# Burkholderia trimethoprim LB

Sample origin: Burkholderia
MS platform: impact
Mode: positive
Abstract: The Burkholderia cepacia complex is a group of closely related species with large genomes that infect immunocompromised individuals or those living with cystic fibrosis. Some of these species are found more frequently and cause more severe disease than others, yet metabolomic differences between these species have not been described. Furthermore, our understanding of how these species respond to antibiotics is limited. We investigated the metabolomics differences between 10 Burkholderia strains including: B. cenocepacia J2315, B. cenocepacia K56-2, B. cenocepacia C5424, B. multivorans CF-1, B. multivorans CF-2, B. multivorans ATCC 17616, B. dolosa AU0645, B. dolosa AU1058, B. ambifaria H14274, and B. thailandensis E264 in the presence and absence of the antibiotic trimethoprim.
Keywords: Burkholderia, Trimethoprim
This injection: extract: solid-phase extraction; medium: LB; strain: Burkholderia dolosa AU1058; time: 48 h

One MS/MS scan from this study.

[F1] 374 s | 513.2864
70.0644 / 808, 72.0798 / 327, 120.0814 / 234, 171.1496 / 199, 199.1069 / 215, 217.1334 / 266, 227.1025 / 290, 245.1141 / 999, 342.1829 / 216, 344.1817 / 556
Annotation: Fragments with one fitting formula: 171.1496 C9H19N2O+. Formula: undetermined. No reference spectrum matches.
